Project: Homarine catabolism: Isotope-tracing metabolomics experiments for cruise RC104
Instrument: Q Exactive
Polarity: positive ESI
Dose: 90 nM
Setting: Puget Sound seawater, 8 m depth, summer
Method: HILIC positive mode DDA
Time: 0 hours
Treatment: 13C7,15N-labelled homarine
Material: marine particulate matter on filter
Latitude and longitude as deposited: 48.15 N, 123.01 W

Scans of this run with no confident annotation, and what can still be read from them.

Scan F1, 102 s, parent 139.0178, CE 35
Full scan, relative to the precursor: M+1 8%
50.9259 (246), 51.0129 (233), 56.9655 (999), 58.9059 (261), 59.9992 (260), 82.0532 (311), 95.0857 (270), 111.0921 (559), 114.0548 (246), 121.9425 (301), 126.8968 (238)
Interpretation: Unknown.

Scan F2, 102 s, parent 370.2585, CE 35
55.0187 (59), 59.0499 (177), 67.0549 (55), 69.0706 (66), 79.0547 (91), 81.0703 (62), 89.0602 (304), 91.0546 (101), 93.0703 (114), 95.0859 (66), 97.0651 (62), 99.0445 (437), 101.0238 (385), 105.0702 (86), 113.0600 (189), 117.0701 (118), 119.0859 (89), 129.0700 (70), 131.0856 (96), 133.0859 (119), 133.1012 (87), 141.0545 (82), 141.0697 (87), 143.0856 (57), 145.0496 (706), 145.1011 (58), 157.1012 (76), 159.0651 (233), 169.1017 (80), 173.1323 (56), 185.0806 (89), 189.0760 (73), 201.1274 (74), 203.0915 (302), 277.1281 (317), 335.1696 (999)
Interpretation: Ion C20H36NO5+, likely [M+NH4]+ of C20H32O5; structure open. (p = 0.92) The spectrum may be mixed.
Fragment ions: m/z 203.0915 C9H15O5+; m/z 201.1274 C14H17O+; m/z 189.0760 C8H13O5+; m/z 185.0806 C9H13O4+; m/z 173.1323 C13H17+; m/z 169.1017 C13H13+; m/z 159.0651 C7H11O4+; m/z 157.1012 C12H13+; m/z 145.1011 C11H13+; m/z 145.0496 C6H9O4+; m/z 143.0856 C11H11+; m/z 141.0697 C11H9+; m/z 141.0545 C7H9O3+; m/z 133.1012 C10H13+; m/z 131.0856 C10H11+; m/z 129.0700 C10H9+; m/z 119.0859 C9H11+; m/z 117.0701 C9H9+; m/z 113.0600 C6H9O2+; m/z 105.0702 C8H9+; m/z 101.0238 C4H5O3+; m/z 99.0445 C5H7O2+; m/z 97.0651 C6H9O+; m/z 95.0859 C7H11+; m/z 93.0703 C7H9+; m/z 91.0546 C7H7+; m/z 81.0703 C6H9+; m/z 79.0547 C6H7+; m/z 69.0706 C5H9+; m/z 67.0549 C5H7+; m/z 59.0499 C3H7O+; m/z 55.0187 C3H3O+
Candidates for C20H32O5 [M+NH4]+, with the chance of each: Prostaglandin E2, CCCCCC(O)C=CC1C(O)CC(=O)C1CC=CCCCC(=O)O: 24%; PGI2, CCCCCC(O)C=CC1C(O)CC2OC(=CCCCC(=O)O)CC21: 18%; Prostaglandin H2, CCCCCC(O)C=CC1C2CC(OO2)C1CC=CCCCC(=O)O: 7%; something else: 51%

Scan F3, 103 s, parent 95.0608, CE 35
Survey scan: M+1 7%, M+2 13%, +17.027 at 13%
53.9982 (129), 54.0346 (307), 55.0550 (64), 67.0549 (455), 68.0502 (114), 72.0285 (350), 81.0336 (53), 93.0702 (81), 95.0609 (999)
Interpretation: Neutral losses: HCN to 68.0502. Low-mass fragments fit 68.0502 C4H6N+, 67.0549 C5H7+.

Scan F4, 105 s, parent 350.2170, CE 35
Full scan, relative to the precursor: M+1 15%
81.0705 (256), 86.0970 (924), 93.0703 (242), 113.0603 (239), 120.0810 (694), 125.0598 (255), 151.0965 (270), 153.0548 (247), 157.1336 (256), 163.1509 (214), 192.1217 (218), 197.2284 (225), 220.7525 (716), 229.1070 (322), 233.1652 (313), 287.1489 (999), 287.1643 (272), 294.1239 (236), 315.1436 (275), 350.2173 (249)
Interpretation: Low-mass fragments fit 157.1336 C8H17N2O+, 125.0598 C7H9O2+, 120.0810 C8H10N+, 113.0603 C6H9O2+, 93.0703 C7H9+, 86.0970 C5H12N+, 81.0705 C6H9+. Commonly read as 120.0810 (phenylalanine immonium), 86.0970 (leucine or isoleucine immonium), though other structures fit.

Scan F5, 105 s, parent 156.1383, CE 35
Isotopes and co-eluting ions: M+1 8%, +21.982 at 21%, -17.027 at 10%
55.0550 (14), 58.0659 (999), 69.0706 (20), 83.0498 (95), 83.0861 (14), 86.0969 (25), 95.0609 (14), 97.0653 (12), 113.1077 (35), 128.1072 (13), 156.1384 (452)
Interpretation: Likely Triacetonamine, CC1(C)CC(=O)CC(C)(C)N1 (C9H17NO, [M+H]+). Likely class: Piperidines. (p = 0.85).
Fragment ions: m/z 156.1384 C9H18NO+ precursor; m/z 83.0498 C5H7O+; m/z 58.0659 C3H8N+
Candidates for C9H17NO [M+H]+, with the chance of each: Triacetonamine, CC1(C)CC(=O)CC(C)(C)N1: 85%; something else: 15%

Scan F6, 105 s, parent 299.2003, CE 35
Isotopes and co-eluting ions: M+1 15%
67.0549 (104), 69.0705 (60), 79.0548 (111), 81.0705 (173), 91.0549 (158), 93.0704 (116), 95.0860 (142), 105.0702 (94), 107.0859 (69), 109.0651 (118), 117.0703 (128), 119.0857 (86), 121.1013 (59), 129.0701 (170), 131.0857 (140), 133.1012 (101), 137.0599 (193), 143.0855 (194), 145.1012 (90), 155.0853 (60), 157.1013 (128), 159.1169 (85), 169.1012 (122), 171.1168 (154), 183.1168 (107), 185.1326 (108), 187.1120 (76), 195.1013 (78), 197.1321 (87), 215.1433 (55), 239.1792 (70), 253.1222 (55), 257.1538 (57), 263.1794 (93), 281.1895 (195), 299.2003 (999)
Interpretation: Ion formula C20H27O2+; adduct and structure open. (p = 1.00).
Fragment ions: m/z 299.2003 C20H27O2+ precursor; m/z 263.1794 C20H23+; m/z 257.1538 C17H21O2+; m/z 239.1792 C18H23+; m/z 215.1433 C15H19O+; m/z 197.1321 C15H17+; m/z 187.1120 C13H15O+; m/z 185.1326 C14H17+; m/z 183.1168 C14H15+; m/z 171.1168 C13H15+; m/z 169.1012 C13H13+; m/z 159.1169 C12H15+; m/z 157.1013 C12H13+; m/z 155.0853 C12H11+; m/z 145.1012 C11H13+; m/z 143.0855 C11H11+; m/z 137.0599 C8H9O2+; m/z 133.1012 C10H13+; m/z 131.0857 C10H11+; m/z 129.0701 C10H9+; m/z 121.1013 C9H13+; m/z 119.0857 C9H11+; m/z 117.0703 C9H9+; m/z 109.0651 C7H9O+; m/z 107.0859 C8H11+; m/z 105.0702 C8H9+; m/z 95.0860 C7H11+; m/z 93.0704 C7H9+; m/z 91.0549 C7H7+; m/z 81.0705 C6H9+; m/z 79.0548 C6H7+; m/z 69.0705 C5H9+; m/z 67.0549 C5H7+

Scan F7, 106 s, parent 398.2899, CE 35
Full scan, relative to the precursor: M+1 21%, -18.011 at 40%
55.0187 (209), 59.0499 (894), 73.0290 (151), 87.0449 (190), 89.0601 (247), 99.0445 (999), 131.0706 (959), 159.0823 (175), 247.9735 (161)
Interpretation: Ion C22H40NO5+, likely [M+NH4]+ of C22H36O5; structure open. (p = 0.78).
Fragment ions: m/z 131.0706 C6H11O3+; m/z 99.0445 C5H7O2+; m/z 87.0449 C4H7O2+; m/z 73.0290 C3H5O2+; m/z 59.0499 C3H7O+; m/z 55.0187 C3H3O+

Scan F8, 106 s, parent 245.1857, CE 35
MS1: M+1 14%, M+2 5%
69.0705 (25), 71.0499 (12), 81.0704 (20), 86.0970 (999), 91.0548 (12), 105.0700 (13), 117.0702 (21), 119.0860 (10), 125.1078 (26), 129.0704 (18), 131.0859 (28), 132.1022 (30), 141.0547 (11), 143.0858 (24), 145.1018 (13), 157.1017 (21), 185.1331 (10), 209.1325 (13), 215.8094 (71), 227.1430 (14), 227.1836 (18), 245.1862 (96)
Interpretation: [M+H]+ of C12H24N2O3; a weak lead is H-Leu-Ile-OH, CCC(C)C(NC(=O)C(N)CC(C)C)C(=O)O or something close to it. Likely class: Carboxylic acids and derivatives. (p = 0.51).
Fragment ions: m/z 245.1862 C12H25N2O3+ precursor; m/z 86.0970 C5H12N+
Candidates for C12H24N2O3 [M+H]+, with the chance of each: Isoleucylisoleucine, CCC(C)C(N)C(=O)NC(C(=O)O)C(C)CC: 6%; Leucylleucine, CC(C)CC(N)C(=O)NC(CC(C)C)C(=O)O: 5%; H-Leu-Ile-OH, CCC(C)C(NC(=O)C(N)CC(C)C)C(=O)O: 5%; H-Ile-Leu-OH, CCC(C)C(N)C(=O)NC(CC(C)C)C(=O)O: 4%; something else: 80%

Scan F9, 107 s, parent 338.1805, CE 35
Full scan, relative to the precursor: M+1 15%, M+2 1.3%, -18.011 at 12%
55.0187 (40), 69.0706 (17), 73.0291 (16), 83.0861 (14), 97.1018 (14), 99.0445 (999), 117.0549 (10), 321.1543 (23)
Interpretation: Tentatively C=CC(=O)OCCOCCOCCOCCOCCC(=O)O (C14H24O8, [M+NH4]+). (p = 0.67).
Fragment ions: m/z 99.0445 C5H7O2+; m/z 55.0187 C3H3O+
Candidates for C14H24O8 [M+NH4]+, with the chance of each: C=CC(=O)OCCOCCOCCOCCOCCC(=O)O: 67%; C=C1C(=O)OCCOCCOCCOCCOCCOC1O (in silico): 3%; something else: 30%

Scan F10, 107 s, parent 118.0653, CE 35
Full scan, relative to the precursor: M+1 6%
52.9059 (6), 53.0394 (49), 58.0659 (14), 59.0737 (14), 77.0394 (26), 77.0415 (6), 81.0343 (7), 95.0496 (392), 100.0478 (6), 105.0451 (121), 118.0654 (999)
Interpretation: Ion formula probably C8H8N+.

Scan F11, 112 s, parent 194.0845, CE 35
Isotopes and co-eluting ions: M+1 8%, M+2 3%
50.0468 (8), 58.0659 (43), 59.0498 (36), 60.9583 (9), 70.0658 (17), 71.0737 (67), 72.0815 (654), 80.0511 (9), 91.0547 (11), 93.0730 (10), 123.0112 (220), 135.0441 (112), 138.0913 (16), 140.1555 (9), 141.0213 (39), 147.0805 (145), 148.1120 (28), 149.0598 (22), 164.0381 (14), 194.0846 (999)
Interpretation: Ion formula probably C7H16NO3S+. (p = 0.77).
Fragment ions: m/z 194.0846 C7H16NO3S+ precursor; m/z 123.0112 C3H7O3S+; m/z 72.0815 C4H10N+; m/z 59.0498 C3H7O+; m/z 58.0659 C3H8N+

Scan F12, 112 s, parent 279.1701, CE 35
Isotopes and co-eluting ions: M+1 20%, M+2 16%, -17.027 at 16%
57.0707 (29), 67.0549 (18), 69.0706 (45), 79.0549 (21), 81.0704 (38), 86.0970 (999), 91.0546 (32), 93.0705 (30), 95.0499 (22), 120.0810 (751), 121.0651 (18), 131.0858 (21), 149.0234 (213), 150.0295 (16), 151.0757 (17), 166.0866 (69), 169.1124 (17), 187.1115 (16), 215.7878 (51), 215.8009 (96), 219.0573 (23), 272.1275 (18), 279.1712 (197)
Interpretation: [M+H]+ of C15H22N2O3; a weak lead is H-Ile-Phe, CCC(C)C(N)C(=O)NC(Cc1ccccc1)C(=O)O or something close to it. Likely class: Carboxylic acids and derivatives. (p = 0.62).
Fragment ions: m/z 279.1712 C15H23N2O3+ precursor; m/z 166.0866 C9H12NO2+; m/z 149.0234 C8H5O3+; m/z 120.0810 C8H10N+; m/z 86.0970 C5H12N+; m/z 69.0706 C5H9+
Candidates for C15H22N2O3 [M+H]+, with the chance of each: H-Leu-Phe-OH, CC(C)CC(N)C(=O)NC(Cc1ccccc1)C(=O)O: 12%; H-Phe-Leu-OH, CC(C)CC(NC(=O)C(N)Cc1ccccc1)C(=O)O: 6%; H-Ile-Phe, CCC(C)C(N)C(=O)NC(Cc1ccccc1)C(=O)O: 5%; Phenylalanylisoleucine, CCC(C)C(NC(=O)C(N)Cc1ccccc1)C(=O)O: 3%; something else: 74%

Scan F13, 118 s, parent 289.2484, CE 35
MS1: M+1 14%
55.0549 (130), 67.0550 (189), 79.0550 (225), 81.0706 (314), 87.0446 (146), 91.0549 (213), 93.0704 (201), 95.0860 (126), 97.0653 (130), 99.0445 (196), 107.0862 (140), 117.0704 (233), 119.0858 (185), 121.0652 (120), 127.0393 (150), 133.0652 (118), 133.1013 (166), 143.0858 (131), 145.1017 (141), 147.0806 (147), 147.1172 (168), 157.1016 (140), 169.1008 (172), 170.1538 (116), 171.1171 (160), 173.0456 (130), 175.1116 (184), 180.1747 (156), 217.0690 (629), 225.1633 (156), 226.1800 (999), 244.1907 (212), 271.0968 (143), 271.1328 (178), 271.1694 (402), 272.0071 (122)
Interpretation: Neutral losses: C2H7N to 244.1907. Low-mass fragments fit 87.0446 C4H7O2+, 81.0706 C6H9+.

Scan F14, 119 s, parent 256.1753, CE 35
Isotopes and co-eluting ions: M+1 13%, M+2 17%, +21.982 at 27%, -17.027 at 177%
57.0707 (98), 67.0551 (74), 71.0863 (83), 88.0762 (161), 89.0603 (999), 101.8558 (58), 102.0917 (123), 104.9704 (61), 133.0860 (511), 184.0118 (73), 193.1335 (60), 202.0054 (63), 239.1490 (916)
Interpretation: Likely pentaethylene glycol, OCCOCCOCCOCCOCCO (C10H22O6, [M+NH4]+). (p = 0.87).
Fragment ions: m/z 239.1490 C10H23O6+; m/z 133.0860 C6H13O3+ from *CCOCCOCCO; m/z 89.0603 C4H9O2+ from *CCOCCO; m/z 71.0863 C5H11+; m/z 67.0551 C5H7+; m/z 57.0707 C4H9+
Candidates for C10H22O6 [M+NH4]+, with the chance of each: pentaethylene glycol, OCCOCCOCCOCCOCCO: 87%; something else: 13%

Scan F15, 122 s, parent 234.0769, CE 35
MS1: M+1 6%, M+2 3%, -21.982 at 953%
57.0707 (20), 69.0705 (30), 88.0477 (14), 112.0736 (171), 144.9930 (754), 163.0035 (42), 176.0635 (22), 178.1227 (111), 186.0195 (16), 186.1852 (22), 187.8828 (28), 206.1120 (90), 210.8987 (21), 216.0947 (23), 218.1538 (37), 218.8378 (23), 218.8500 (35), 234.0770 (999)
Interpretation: Tentatively C[N+](C)(CCO)CCCS(=O)(=O)[O-] (C7H17NO4S, [M+Na]+). Likely class: Organic sulfonic acids and derivatives. (p = 0.53).
Fragment ions: m/z 234.0770 C7H17NNaO4S+ precursor; m/z 163.0035 C3H8NaO4S+; m/z 144.9930 C3H6NaO3S+; m/z 112.0736 C4H11NNaO+
Candidates for C7H17NO4S [M+Na]+, with the chance of each: C[N+](C)(CCO)CCCS(=O)(=O)[O-]: 53%; something else: 47%

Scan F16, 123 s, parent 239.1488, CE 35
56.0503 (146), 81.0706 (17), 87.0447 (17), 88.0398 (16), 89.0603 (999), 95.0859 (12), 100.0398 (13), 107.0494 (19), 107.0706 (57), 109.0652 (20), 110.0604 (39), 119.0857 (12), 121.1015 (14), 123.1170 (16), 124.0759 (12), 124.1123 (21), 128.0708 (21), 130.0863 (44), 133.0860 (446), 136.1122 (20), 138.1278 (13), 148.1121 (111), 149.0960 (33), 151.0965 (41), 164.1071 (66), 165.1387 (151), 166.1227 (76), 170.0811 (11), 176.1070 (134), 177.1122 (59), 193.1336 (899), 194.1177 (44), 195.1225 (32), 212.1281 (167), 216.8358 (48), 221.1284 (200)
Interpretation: [M+H]+ of C10H22O6; a weak lead is pentaethylene glycol, OCCOCCOCCOCCOCCO or something close to it. The spectrum may be mixed.
